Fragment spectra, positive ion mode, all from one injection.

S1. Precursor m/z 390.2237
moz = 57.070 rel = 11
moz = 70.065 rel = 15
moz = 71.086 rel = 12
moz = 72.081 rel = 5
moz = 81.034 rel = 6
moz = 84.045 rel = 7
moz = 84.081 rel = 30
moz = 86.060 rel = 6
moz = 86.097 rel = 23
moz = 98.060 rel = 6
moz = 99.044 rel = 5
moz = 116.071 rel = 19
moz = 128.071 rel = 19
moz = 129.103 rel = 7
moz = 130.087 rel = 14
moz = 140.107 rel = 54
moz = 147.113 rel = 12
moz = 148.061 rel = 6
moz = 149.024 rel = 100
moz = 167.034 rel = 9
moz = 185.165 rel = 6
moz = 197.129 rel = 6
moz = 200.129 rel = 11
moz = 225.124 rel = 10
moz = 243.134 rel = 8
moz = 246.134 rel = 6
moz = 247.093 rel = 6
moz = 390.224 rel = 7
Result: Fragments with one fitting formula: 147.113 C6H15N2O2+, 140.107 C8H14NO+, 130.087 C6H12NO2+, 129.103 C6H13N2O+, 128.071 C6H10NO2+, 116.071 C5H10NO2+, 99.044 C5H7O2+, 98.060 C5H8NO+, 86.097 C5H12N+, 86.060 C4H8NO+, 84.081 C5H10N+, 84.045 C4H6NO+, 81.034 C5H5O+, 72.081 C4H10N+, 71.086 C5H11+, 70.065 C4H8N+, 57.070 C4H9+. Commonly read as 86.097 (leucine or isoleucine immonium), 84.081 (lysine or pipecolate immonium), though other structures fit. Elutes at 30 s.

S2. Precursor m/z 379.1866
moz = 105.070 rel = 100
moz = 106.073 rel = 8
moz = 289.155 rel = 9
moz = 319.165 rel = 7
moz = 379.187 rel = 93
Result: Candidate ion formulas, none certain: C19H27N2O6+, score 0.71. Top candidate: [M+H]+ of C19H26N2O6. If C19H27N2O6+: peaks explained: 319.165 C17H23N2O4+, 289.155 C16H21N2O3+, 105.070 C8H9+. Elutes at 33 s.

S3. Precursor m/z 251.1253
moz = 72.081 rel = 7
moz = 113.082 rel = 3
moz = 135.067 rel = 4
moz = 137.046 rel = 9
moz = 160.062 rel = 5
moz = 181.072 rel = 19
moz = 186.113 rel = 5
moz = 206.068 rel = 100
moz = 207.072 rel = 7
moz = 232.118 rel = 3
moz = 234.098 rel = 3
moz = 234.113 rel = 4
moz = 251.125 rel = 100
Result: Best ion formula, uncertain: C10H15N6O2+. (p = 0.52). Elutes at 34 s.
Assigned peaks: 251.125 C10H15N6O2+ (precursor) | 206.068 C8H8N5O2+ | 181.072 C7H9N4O2+ | 160.062 C7H6N5+ | 137.046 C5H5N4O+ | 135.067 C6H7N4+ | 72.081 C4H10N+

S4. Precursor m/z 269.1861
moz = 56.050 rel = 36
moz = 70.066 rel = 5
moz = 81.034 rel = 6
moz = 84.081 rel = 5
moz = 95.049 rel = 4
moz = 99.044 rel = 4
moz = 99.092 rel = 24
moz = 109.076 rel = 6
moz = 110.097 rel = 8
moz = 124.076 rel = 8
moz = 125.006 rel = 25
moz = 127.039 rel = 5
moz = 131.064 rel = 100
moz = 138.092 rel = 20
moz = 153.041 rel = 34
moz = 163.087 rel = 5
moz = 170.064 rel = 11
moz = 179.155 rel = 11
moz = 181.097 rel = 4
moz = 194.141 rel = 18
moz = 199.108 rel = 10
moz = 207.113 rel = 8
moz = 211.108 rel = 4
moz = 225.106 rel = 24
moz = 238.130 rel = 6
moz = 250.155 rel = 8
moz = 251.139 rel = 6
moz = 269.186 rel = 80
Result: Fragments with one fitting formula: 138.092 C8H12NO+, 124.076 C7H10NO+, 110.097 C7H12N+, 109.076 C6H9N2+, 99.092 C5H11N2+, 84.081 C5H10N+, 81.034 C5H5O+, 56.050 C3H6N+. Elutes at 35 s.

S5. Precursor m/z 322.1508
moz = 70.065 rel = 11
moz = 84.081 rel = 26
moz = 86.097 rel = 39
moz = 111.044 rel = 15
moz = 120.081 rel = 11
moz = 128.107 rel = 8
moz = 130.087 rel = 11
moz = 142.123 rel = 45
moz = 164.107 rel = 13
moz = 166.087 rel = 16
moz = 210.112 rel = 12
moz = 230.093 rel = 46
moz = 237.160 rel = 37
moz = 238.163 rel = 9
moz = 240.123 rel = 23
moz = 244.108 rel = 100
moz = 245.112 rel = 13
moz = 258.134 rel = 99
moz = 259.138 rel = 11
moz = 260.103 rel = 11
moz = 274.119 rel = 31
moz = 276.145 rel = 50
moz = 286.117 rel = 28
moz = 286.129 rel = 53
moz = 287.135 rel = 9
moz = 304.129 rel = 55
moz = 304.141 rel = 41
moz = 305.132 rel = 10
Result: Ion C13H24NO8+, likely [M+H]+ of C13H23NO8; structure open. This scan alone may not settle the call. (p = 0.73). Elutes at 35 s.
Assigned peaks: 304.141 C13H22NO7+ | 286.129 C13H20NO6+ | 276.145 C12H22NO6+ | 258.134 C12H20NO5+ | 240.123 C12H18NO4+ | 210.112 C11H16NO3+ | 166.087 C9H12NO2+ | 164.107 C10H14NO+ | 142.123 C8H16NO+ | 130.087 C6H12NO2+ | 128.107 C7H14NO+ | 120.081 C8H10N+ | 111.044 C6H7O2+ | 86.097 C5H12N+ | 84.081 C5H10N+ | 70.065 C4H8N+

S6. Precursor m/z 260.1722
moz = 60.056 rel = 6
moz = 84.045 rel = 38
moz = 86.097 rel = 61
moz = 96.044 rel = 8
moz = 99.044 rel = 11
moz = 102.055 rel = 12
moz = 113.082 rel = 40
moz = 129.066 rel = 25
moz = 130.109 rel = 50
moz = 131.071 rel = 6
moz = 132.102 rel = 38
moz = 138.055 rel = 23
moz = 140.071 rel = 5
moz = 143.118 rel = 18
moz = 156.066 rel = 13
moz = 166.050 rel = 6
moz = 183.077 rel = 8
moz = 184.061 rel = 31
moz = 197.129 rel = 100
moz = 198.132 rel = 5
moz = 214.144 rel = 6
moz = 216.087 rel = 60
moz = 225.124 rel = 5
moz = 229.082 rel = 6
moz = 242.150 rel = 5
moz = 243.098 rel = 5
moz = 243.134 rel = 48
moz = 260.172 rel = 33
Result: Fragments with one fitting formula: 143.118 C7H15N2O+, 129.066 C5H9N2O2+, 113.082 C4H9N4+, 86.097 C5H12N+, 84.045 C4H6NO+. Commonly read as 86.097 (leucine or isoleucine immonium), 84.045 (glutamate or glutamine fragment), though other structures fit. Elutes at 36 s.

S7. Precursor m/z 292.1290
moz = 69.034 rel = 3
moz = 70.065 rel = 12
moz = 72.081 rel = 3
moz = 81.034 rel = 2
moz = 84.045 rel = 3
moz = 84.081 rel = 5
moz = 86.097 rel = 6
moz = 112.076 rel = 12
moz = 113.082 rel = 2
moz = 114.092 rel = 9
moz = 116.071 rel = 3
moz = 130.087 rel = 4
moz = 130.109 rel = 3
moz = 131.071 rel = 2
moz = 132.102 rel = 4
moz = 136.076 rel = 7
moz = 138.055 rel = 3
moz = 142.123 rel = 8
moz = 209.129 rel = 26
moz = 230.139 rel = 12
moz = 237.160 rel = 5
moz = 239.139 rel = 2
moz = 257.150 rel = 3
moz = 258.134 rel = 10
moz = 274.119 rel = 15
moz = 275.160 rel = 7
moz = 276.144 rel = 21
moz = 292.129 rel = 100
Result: Neutral losses: H2O to 274.119. Fragments with one fitting formula: 142.123 C8H16NO+, 138.055 C7H8NO2+, 136.076 C8H10NO+, 132.102 C6H14NO2+, 131.071 C6H11O3+, 130.087 C6H12NO2+, 116.071 C5H10NO2+, 114.092 C6H12NO+, 113.082 C4H9N4+, 112.076 C6H10NO+, 86.097 C5H12N+, 84.081 C5H10N+, 84.045 C4H6NO+, 81.034 C5H5O+, 72.081 C4H10N+, 70.065 C4H8N+, 69.034 C4H5O+. Commonly read as 136.076 (tyrosine immonium), 86.097 (leucine or isoleucine immonium), 84.081 (lysine or pipecolate immonium), though other structures fit. Elutes at 36 s.

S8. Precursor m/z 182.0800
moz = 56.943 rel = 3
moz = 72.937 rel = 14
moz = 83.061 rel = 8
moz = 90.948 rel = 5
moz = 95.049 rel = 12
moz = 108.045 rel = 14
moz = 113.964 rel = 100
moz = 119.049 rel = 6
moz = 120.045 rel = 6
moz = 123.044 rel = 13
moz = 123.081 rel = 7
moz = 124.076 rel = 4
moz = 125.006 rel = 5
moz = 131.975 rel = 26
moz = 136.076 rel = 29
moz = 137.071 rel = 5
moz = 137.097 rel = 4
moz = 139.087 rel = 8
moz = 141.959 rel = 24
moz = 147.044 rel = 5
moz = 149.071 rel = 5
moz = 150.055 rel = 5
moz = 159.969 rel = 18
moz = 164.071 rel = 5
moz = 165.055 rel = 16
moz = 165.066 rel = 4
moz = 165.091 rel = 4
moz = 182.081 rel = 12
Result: Best ion formula, uncertain: C7H13NNaO3+. This spectrum alone may not be enough to confirm it. Much of the strong signal is not assigned to this ion. Elutes at 37 s.

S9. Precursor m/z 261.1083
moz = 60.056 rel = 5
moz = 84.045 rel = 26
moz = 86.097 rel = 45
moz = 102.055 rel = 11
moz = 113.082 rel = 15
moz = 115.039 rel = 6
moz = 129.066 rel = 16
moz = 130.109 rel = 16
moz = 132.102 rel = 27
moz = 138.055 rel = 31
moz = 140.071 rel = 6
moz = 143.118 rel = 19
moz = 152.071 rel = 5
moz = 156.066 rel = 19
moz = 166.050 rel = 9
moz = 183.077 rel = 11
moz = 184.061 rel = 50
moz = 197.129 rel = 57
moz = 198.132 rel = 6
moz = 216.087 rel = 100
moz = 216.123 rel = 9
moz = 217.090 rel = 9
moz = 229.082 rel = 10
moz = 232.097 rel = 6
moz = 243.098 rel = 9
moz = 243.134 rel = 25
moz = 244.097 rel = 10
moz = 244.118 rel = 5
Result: Best ion formula, uncertain: C10H17N2O6+. Likely class: Carboxylic acids and derivatives. (p = 0.85). Elutes at 38 s.
Assigned peaks: 243.098 C10H15N2O5+ | 229.082 C9H13N2O5+ | 216.087 C9H14NO5+ | 184.061 C8H10NO4+ | 183.077 C8H11N2O3+ | 166.050 C8H8NO3+ | 156.066 C7H10NO3+ | 152.071 C8H10NO2+ | 143.118 C7H15N2O+ | 140.071 C7H10NO2+ | 138.055 C7H8NO2+ | 132.102 C6H14NO2+ | 129.066 C5H9N2O2+ | 115.039 C5H7O3+ | 102.055 C4H8NO2+ | 86.097 C5H12N+ | 84.045 C4H6NO+

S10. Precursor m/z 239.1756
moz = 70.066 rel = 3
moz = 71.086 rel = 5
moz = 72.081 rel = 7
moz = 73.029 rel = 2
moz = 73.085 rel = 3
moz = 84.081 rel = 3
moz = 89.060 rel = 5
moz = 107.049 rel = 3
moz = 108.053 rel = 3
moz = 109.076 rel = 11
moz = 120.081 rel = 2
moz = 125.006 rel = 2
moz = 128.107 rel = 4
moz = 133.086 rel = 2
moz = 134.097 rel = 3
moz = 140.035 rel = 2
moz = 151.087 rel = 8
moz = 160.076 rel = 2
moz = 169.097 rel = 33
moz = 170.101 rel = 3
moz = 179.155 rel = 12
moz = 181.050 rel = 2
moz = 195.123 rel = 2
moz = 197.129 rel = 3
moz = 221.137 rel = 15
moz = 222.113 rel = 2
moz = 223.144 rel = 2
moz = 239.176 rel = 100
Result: Best ion formula, uncertain: C13H23N2O2+. (p = 0.61). Elutes at 41 s.
Assigned peaks: 239.176 C13H23N2O2+ (precursor) | 223.144 C12H19N2O2+ | 197.129 C10H17N2O2+ | 179.155 C11H19N2+ | 169.097 C8H13N2O2+ | 151.087 C8H11N2O+ | 134.097 C9H12N+ | 128.107 C7H14NO+ | 120.081 C8H10N+ | 109.076 C6H9N2+ | 107.049 C7H7O+ | 84.081 C5H10N+ | 73.029 C3H5O2+ | 72.081 C4H10N+ | 71.086 C5H11+ | 70.066 C4H8N+

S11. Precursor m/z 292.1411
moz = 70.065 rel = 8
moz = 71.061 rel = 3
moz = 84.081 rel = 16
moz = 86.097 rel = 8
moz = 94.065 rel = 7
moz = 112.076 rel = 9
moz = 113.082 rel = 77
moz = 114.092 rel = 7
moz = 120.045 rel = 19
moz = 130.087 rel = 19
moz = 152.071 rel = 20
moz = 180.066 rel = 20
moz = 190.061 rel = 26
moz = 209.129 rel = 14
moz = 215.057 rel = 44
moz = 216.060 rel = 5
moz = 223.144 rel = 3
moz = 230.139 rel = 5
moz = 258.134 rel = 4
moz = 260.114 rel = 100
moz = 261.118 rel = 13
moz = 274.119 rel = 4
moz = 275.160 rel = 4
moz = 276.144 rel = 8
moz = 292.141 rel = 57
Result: Best ion formula, uncertain: C12H22NO7+. This scan alone may not settle the call. (p = 0.75). Elutes at 45 s.
Assigned peaks: 292.141 C12H22NO7+ (precursor) | 260.114 C11H18NO6+ | 230.139 C11H20NO4+ | 180.066 C9H10NO3+ | 152.071 C8H10NO2+ | 130.087 C6H12NO2+ | 120.045 C7H6NO+ | 114.092 C6H12NO+ | 112.076 C6H10NO+ | 94.065 C6H8N+ | 86.097 C5H12N+ | 84.081 C5H10N+ | 70.065 C4H8N+

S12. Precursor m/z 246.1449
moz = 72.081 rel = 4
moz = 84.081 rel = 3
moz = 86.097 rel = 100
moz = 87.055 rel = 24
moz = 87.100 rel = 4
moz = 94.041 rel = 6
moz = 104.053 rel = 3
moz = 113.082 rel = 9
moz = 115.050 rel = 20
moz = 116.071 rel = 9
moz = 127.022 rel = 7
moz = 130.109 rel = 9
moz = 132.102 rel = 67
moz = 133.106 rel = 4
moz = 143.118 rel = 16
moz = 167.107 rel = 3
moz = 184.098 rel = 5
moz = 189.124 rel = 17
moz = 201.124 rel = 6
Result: Tentatively Gly-Gly-Leu, CC(C)CC(NC(=O)CNC(=O)CN)C(=O)O or a related isomer (C10H19N3O4, [M+H]+). Likely class: Carboxylic acids and derivatives. (p = 0.59). Elutes at 47 s.
Assigned peaks: 201.124 C9H17N2O3+ | 189.124 C8H17N2O3+ | 184.098 C9H14NO3+ | 143.118 C7H15N2O+ | 132.102 C6H14NO2+ | 116.071 C5H10NO2+ | 115.050 C4H7N2O2+ | 87.055 C3H7N2O+ | 86.097 C5H12N+ | 72.081 C4H10N+
Chance of each structure for C10H19N3O4 [M+H]+: Gly-Gly-Leu, CC(C)CC(NC(=O)CNC(=O)CN)C(=O)O: 59% | Gly-Gly-Ile, CCC(C)C(NC(=O)CNC(=O)CN)C(=O)O: 4% | not listed: 37%

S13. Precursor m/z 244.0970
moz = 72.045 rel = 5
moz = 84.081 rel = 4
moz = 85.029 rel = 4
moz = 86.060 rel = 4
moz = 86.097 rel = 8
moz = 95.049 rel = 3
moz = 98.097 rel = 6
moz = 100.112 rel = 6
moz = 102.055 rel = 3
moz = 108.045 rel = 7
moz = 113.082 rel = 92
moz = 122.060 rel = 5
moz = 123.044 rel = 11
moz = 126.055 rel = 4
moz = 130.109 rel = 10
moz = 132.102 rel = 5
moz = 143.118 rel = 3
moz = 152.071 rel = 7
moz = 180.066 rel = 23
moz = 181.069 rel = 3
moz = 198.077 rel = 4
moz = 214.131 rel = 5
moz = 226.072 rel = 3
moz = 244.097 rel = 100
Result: The ion is C14H14NO3+. This scan alone may not settle the call. Elutes at 48 s.

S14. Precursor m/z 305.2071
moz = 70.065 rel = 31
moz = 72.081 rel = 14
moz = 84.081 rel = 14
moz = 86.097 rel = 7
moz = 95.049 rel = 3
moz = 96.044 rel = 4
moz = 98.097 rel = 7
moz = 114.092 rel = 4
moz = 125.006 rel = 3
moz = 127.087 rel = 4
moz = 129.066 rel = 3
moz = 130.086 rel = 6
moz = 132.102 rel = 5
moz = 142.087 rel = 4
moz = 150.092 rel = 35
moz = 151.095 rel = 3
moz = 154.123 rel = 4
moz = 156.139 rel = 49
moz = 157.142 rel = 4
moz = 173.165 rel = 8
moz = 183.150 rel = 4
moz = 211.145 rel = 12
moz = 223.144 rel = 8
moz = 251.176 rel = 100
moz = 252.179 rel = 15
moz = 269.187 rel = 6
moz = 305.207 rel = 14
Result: Neutral losses: 3 H2O to 251.176. Fragments with one fitting formula: 173.165 C9H21N2O+, 156.139 C9H18NO+, 132.102 C6H14NO2+, 130.086 C6H12NO2+, 98.097 C6H12N+, 86.097 C5H12N+, 84.081 C5H10N+, 72.081 C4H10N+, 70.065 C4H8N+. Commonly read as 70.065 (proline immonium), though other structures fit. Candidate ion formulas, none certain: C14H29N2O5+, score 0.49. Elutes at 49 s.

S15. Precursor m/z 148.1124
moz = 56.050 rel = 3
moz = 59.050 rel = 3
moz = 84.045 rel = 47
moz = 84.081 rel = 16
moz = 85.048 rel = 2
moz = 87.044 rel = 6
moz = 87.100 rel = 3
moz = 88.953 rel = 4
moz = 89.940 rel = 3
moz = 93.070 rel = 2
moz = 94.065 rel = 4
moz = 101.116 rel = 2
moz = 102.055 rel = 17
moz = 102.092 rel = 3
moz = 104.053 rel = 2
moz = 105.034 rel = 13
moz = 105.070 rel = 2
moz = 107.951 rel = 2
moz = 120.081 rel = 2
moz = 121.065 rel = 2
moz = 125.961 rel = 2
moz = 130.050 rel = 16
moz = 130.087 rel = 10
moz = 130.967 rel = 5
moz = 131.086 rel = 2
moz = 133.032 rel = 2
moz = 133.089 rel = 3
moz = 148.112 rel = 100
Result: The ion is C10H14N+. May be an in-source fragment. Elutes at 49 s.

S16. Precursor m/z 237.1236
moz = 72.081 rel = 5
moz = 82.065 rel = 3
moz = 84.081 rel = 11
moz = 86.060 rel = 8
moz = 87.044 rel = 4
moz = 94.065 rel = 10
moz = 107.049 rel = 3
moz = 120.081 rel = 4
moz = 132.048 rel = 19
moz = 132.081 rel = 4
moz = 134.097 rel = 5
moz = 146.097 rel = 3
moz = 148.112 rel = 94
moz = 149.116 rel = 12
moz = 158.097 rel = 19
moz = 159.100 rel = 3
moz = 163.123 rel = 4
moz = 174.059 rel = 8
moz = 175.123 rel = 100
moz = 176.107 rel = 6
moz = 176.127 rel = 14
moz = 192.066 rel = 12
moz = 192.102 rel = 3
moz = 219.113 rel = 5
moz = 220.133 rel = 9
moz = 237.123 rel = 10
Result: The ion is C12H17N2O3+. (p = 1.00). Elutes at 50 s.
Assigned peaks: 237.123 C12H17N2O3+ (precursor) | 219.113 C12H15N2O2+ | 192.066 C10H10NO3+ | 176.107 C11H14NO+ | 175.123 C11H15N2+ | 163.123 C10H15N2+ | 158.097 C11H12N+ | 148.112 C10H14N+ | 134.097 C9H12N+ | 120.081 C8H10N+ | 94.065 C6H8N+ | 87.044 C4H7O2+ | 86.060 C4H8NO+ | 84.081 C5H10N+ | 72.081 C4H10N+
Chance of each structure for C12H18N2O4 [M+H-H2O]+: pyrraline, NC(CCCCn1c(C=O)ccc1CO)C(=O)O: 25% | not listed: 75%

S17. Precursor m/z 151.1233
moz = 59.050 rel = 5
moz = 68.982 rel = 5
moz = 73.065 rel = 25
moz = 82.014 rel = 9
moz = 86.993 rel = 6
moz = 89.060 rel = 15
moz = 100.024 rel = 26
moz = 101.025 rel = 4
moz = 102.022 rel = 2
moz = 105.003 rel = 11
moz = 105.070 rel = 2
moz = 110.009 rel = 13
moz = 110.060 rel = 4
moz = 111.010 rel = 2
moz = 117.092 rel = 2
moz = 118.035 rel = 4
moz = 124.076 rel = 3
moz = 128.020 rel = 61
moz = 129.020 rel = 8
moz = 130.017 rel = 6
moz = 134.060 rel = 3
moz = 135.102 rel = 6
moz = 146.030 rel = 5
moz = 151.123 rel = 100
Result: Best ion formula, uncertain: C9H15N2+. May be an in-source fragment. Much of the strong signal is not assigned to this ion. Elutes at 50 s.

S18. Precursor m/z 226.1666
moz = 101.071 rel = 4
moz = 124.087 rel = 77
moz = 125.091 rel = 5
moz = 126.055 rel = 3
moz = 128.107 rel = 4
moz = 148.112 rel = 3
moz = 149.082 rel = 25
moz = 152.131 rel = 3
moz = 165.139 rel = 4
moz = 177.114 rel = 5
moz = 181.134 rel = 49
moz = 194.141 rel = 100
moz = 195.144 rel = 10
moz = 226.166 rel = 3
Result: Ion C10H20N5O+, likely [M+H]+ of C10H19N5O; structure open. (p = 0.82). Elutes at 53 s.
Assigned peaks: 226.166 C10H20N5O+ (precursor) | 194.141 C9H16N5+ | 149.082 C7H9N4+ | 124.087 C6H10N3+

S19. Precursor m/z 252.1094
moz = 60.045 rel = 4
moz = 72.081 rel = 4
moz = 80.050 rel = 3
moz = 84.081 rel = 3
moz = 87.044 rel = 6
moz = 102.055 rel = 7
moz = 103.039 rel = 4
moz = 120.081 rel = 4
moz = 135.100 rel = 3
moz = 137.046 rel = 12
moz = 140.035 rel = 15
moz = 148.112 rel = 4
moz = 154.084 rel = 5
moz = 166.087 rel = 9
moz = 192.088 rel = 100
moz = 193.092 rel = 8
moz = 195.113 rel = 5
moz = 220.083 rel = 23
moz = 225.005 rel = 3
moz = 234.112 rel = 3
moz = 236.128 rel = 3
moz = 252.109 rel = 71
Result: Best ion formula, uncertain: C10H14N5O3+. (p = 0.63). Elutes at 54 s.
Assigned peaks: 252.109 C10H14N5O3+ (precursor) | 220.083 C9H10N5O2+ | 192.088 C8H10N5O+ | 140.035 C6H6NO3+ | 137.046 C5H5N4O+ | 120.081 C8H10N+ | 102.055 C4H8NO2+ | 87.044 C4H7O2+ | 72.081 C4H10N+ | 60.045 C2H6NO+

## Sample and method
Source: Homo sapiens
Instrument: Q Exactive
Study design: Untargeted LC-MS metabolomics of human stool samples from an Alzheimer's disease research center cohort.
Sample: material: stool
Title: U19 Stanford ADRC Samples
